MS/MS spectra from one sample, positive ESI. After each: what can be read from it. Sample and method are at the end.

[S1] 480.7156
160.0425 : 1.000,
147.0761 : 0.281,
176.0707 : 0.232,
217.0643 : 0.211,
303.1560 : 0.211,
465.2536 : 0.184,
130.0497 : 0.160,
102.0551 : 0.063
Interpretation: Fragments with one fitting formula: 147.0761 C5H11N2O3+, 130.0497 C5H8NO3+, 102.0551 C4H8NO2+. tR 5.2 min.

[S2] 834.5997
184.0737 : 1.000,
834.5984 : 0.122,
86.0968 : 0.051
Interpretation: Lipid PC 40:6 (C48H84NO8P, [M+H]+); chains and positions are not fixed. tR 18.8 min.
Fragment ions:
- 86.0968 C5H12N+
- 184.0737 C5H15NO4P+
- 834.5984 C48H85NO8P+ (precursor)

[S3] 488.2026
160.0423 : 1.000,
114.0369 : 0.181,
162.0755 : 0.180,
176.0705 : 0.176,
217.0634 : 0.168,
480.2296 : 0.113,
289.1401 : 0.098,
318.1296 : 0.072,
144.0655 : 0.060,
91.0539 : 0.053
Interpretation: Fragments with one fitting formula: 144.0655 C6H10NO3+, 91.0539 C7H7+. tR 3.2 min.

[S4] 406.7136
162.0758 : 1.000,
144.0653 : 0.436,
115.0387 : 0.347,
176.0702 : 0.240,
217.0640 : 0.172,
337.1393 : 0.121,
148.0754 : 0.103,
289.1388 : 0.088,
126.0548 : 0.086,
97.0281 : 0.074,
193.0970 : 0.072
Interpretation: Fragments with one fitting formula: 144.0653 C6H10NO3+, 115.0387 C5H7O3+. tR 1.5 min.

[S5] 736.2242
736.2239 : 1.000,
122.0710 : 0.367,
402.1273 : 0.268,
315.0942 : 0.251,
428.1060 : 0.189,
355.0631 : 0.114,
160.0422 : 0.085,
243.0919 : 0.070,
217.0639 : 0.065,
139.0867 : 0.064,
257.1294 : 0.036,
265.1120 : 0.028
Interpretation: Fragments with one fitting formula: 139.0867 C7H11N2O+, 122.0710 C6H8N3+. tR 5.6 min.

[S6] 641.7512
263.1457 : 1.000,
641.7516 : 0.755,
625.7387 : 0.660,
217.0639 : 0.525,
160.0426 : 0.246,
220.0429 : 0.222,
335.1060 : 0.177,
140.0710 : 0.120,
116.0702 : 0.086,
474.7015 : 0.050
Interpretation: Fragments with one fitting formula: 140.0710 C7H10NO2+, 116.0702 C5H10NO2+. tR 6.1 min.

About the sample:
Species: Mus musculus
MS platform: impact II
Preparation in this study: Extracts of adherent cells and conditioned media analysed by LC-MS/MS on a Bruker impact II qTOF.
Sample metadata: treatment: unexposed control; material: conditioned medium; strain: RAW264.7; time: 3 h post exposure
Project: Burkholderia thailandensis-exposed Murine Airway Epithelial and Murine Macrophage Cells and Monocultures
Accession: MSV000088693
